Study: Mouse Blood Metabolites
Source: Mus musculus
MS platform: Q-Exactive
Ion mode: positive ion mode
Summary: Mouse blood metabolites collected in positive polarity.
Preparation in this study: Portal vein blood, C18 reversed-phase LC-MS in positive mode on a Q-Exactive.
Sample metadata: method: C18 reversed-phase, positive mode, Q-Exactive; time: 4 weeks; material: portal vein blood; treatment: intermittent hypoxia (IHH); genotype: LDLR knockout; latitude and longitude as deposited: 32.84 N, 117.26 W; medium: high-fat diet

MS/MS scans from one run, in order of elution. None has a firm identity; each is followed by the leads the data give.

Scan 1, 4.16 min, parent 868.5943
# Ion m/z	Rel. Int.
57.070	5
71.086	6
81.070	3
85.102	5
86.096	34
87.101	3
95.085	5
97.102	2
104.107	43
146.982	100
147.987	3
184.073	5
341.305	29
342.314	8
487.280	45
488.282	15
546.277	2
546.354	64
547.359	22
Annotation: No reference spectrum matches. Formula: undetermined. Small ions: 104.107 C5H14NO+, 86.096 C5H12N+, 71.086 C5H11+. Commonly read as 104.107 (choline), though other structures fit.

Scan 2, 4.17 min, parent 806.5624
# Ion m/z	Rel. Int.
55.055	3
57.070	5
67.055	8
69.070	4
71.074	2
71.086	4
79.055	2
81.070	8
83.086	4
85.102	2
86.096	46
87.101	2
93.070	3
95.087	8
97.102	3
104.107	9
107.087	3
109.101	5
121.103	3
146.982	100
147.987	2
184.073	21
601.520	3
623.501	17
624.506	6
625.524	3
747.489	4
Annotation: C44H82NNaO8P+; most likely C44H82NO8P as [M+Na]+. No structure assigned. Likely class: Glycerophospholipids. Estimated probability 0.82.
Peak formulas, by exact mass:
  m/z 747.489 C41H73NaO8P+ loss of C3H9N
  m/z 146.982 C2H5NaO4P+
  m/z 109.101 C8H13+
  m/z 104.107 C5H14NO+
  m/z 95.087 C7H11+
  m/z 86.096 C5H12N+
  m/z 83.086 C6H11+
  m/z 81.070 C6H9+
  m/z 69.070 C5H9+
  m/z 67.055 C5H7+
  m/z 57.070 C4H9+

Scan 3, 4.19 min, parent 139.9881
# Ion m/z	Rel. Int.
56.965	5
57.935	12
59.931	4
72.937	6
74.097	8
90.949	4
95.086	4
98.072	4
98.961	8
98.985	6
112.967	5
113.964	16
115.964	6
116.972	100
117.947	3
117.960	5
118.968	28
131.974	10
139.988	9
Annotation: Reads as inorganic or metal-containing ion. Estimated probability 0.80.

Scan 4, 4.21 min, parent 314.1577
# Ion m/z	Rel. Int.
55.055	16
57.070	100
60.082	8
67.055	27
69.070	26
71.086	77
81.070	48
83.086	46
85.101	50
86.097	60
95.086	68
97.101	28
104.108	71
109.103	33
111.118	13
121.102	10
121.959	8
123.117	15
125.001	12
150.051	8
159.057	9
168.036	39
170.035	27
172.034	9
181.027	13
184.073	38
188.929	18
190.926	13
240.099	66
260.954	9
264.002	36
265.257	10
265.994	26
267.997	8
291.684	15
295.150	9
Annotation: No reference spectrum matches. Formula candidates: C15H24NO6+ (score 0.21, explains 79%). Small ions: 123.117 C9H15+, 121.102 C9H13+, 104.108 C5H14NO+, 97.101 C7H13+, 95.086 C7H11+, 86.097 C5H12N+, 85.101 C6H13+, 83.086 C6H11+, 81.070 C6H9+, 71.086 C5H11+, 69.070 C5H9+, 67.055 C5H7+, 60.082 C3H10N+, 57.070 C4H9+, 55.055 C4H7+. Commonly read as 104.108 (choline), though other structures fit.

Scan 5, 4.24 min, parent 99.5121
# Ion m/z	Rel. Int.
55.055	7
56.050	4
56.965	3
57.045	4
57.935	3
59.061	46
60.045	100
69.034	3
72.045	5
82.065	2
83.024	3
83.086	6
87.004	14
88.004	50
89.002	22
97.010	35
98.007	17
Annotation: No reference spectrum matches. Formula: undetermined.

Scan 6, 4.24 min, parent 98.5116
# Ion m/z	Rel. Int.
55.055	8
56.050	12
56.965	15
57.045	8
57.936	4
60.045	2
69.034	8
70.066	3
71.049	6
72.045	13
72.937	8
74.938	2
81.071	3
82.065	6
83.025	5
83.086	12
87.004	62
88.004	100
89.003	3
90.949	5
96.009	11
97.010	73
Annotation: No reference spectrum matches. Formula: undetermined.

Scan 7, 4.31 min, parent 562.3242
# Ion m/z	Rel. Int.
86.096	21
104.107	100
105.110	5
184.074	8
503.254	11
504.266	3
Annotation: Tentatively the lipid LPC 18:0 (C26H54NO7P, [M+K]+). Estimated probability 0.56.
Peak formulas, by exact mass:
  m/z 503.254 C23H45KO7P+ loss of C3H9N
  m/z 104.107 C5H14NO+
  m/z 86.096 C5H12N+

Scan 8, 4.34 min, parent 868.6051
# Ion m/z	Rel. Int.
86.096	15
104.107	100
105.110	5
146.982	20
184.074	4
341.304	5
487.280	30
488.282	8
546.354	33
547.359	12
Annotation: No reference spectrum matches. Formula: undetermined. Small ions: 104.107 C5H14NO+, 86.096 C5H12N+. Commonly read as 104.107 (choline), though other structures fit.

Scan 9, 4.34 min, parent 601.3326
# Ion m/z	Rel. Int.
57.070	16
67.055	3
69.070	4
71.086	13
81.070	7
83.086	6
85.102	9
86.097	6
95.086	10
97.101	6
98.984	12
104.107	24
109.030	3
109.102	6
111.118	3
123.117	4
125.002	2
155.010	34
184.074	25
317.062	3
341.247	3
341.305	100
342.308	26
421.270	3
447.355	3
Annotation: Probably LPI 18:0, C27H53O12P, as [M+H]+. Estimated probability 0.72.
Peak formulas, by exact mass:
  m/z 341.305 C21H41O3+
  m/z 184.074 C9H12O4+•
  m/z 155.010 C3H8O5P+
  m/z 109.102 C8H13+
  m/z 98.984 H4O4P+
  m/z 97.101 C7H13+
  m/z 95.086 C7H11+
  m/z 85.102 C6H13+
  m/z 83.086 C6H11+
  m/z 81.070 C6H9+
  m/z 71.086 C5H11+
  m/z 57.070 C4H9+

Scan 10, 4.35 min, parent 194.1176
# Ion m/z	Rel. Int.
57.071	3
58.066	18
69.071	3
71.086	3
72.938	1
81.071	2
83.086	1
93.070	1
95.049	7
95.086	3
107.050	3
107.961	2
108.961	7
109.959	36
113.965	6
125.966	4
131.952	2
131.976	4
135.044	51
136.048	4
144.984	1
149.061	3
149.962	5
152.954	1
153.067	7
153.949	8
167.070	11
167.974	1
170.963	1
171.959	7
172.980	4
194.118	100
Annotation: The ion is C11H16NO2+.

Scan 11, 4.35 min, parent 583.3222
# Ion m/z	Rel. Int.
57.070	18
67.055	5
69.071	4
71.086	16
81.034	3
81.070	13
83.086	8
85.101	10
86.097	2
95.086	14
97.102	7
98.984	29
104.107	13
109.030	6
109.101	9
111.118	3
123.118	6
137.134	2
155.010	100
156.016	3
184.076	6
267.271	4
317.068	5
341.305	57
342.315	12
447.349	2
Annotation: Probably LPI 18:0, C27H53O12P, as [M+H-H2O]+. Estimated probability 0.70.
Peak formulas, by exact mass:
  m/z 341.305 C21H41O3+
  m/z 155.010 C3H8O5P+
  m/z 109.101 C8H13+
  m/z 109.030 C6H5O2+
  m/z 98.984 H4O4P+
  m/z 97.102 C7H13+
  m/z 95.086 C7H11+
  m/z 85.101 C6H13+
  m/z 83.086 C6H11+
  m/z 81.070 C6H9+
  m/z 71.086 C5H11+
  m/z 69.071 C5H9+
  m/z 67.055 C5H7+
  m/z 57.070 C4H9+

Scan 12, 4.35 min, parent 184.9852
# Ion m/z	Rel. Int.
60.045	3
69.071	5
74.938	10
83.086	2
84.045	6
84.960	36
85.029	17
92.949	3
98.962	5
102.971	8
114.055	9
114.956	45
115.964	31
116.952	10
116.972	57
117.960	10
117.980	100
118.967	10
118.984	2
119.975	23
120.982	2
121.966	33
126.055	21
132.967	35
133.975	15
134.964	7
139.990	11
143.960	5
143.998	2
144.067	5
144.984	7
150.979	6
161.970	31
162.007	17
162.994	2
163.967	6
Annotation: Reads as inorganic or metal-containing ion. Estimated probability 0.80.

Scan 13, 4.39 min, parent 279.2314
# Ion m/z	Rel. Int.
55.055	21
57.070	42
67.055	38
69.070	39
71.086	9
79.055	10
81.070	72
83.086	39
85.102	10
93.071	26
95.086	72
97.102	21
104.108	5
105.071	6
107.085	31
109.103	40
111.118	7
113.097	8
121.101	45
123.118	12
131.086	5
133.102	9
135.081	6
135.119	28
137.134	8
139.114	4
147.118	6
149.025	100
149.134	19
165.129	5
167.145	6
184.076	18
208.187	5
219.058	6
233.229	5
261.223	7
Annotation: The ion is C18H31O2+. Likely class: Fatty Acyls. Estimated probability 1.00.
Peak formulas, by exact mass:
  m/z 135.081 C9H11O+ loss of C9H20O
  m/z 133.102 C10H13+ loss of C8H18O2
  m/z 131.086 C10H11+ loss of C8H20O2
  m/z 123.118 C9H15+ loss of C9H16O2
  m/z 121.101 C9H13+ loss of C9H18O2
  m/z 113.097 C7H13O+ loss of C11H18O
  m/z 111.118 C8H15+ loss of C10H16O2
  m/z 107.085 C8H11+ loss of C10H20O2
  m/z 105.071 C8H9+ loss of C10H22O2
  m/z 97.102 C7H13+ loss of C11H18O2
  m/z 95.086 C7H11+ loss of C11H20O2
  m/z 93.071 C7H9+ loss of C11H22O2
  m/z 85.102 C6H13+ loss of C12H18O2
  m/z 83.086 C6H11+ loss of C12H20O2
  m/z 81.070 C6H9+ loss of C12H22O2
  m/z 79.055 C6H7+
  m/z 71.086 C5H11+
  m/z 69.070 C5H9+
  m/z 67.055 C5H7+
  m/z 57.070 C4H9+
  m/z 55.055 C4H7+

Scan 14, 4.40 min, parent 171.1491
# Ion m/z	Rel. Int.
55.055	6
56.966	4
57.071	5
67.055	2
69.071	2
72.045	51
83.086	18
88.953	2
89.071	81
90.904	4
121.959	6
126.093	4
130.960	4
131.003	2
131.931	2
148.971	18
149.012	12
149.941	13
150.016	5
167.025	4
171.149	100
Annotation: [M+H]+ of C9H18N2O; best candidate, uncertain: 3-Cyclohexyl-1,1-dimethylurea, CN(C)C(=O)NC1CCCCC1. Estimated probability 0.59.
Peak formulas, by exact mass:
  m/z 171.149 C9H19N2O+ precursor
  m/z 89.071 C3H9N2O+ loss of C6H10
  m/z 83.086 C6H11+ loss of C3H8N2O
  m/z 72.045 C3H6NO+ loss of C6H13N
  m/z 57.071 C4H9+ loss of C5H10N2O
  m/z 55.055 C4H7+ loss of C5H12N2O
Ranked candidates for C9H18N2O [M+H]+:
  3-Cyclohexyl-1,1-dimethylurea, CN(C)C(=O)NC1CCCCC1, p=0.59
  something else, p=0.41

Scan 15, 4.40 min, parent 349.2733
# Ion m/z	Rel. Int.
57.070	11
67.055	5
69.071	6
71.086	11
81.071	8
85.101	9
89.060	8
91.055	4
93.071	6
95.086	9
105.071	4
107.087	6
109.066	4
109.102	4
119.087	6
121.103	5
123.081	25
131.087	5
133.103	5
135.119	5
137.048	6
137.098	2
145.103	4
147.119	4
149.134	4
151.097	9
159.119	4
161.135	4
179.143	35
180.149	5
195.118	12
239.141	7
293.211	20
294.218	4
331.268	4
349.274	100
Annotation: Tentative composition C22H37O3+. This scan alone may not settle the call. Estimated probability 0.87.
Peak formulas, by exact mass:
  m/z 349.274 C22H37O3+ precursor
  m/z 294.218 C18H30O3+•
  m/z 293.211 C18H29O3+ loss of C4H8
  m/z 179.143 C12H19O+ loss of C10H18O2
  m/z 123.081 C8H11O+
  m/z 109.102 C8H13+
  m/z 109.066 C7H9O+
  m/z 107.087 C8H11+
  m/z 105.071 C8H9+
  m/z 95.086 C7H11+
  m/z 93.071 C7H9+
  m/z 91.055 C7H7+
  m/z 85.101 C6H13+
  m/z 81.071 C6H9+
  m/z 71.086 C5H11+
  m/z 69.071 C5H9+
  m/z 67.055 C5H7+
  m/z 57.070 C4H9+
Ranked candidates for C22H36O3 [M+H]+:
  CC(=O)OCC1CCC(C)(CCC=C(C)C)OCC1=CCC=C(C)C, p=0.10
  pacificin K, CC(=O)OC1C=C(C)CCC(C)(CCC=C(C)C)C2CC2C(C)(O)C1, p=0.09
  CCOC(=O)C=C(C)C=CC1C(C)(O)CCC2C(C)(C)CCCC21C, p=0.05
  something else, p=0.76

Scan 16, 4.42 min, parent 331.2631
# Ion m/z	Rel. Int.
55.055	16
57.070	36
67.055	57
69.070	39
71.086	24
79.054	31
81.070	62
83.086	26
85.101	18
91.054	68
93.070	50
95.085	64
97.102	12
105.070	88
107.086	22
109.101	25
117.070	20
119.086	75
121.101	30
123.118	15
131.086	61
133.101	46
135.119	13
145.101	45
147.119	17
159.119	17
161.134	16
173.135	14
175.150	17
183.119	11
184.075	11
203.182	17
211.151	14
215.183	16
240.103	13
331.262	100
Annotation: C22H35O2+; most likely C22H34O2 as [M+H]+. No structure assigned. Likely class: Fatty Acyls. Estimated probability 0.79.
Peak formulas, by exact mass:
  m/z 331.262 C22H35O2+ precursor
  m/z 145.101 C11H13+ loss of C11H22O2
  m/z 133.101 C10H13+ loss of C12H22O2
  m/z 131.086 C10H11+
  m/z 123.118 C9H15+
  m/z 121.101 C9H13+
  m/z 119.086 C9H11+
  m/z 117.070 C9H9+
  m/z 109.101 C8H13+
  m/z 107.086 C8H11+
  m/z 105.070 C8H9+
  m/z 97.102 C7H13+
  m/z 95.085 C7H11+
  m/z 93.070 C7H9+
  m/z 91.054 C7H7+
  m/z 85.101 C6H13+
  m/z 83.086 C6H11+
  m/z 81.070 C6H9+
  m/z 79.054 C6H7+
  m/z 71.086 C5H11+
  m/z 69.070 C5H9+
  m/z 67.055 C5H7+
  m/z 57.070 C4H9+
  m/z 55.055 C4H7+
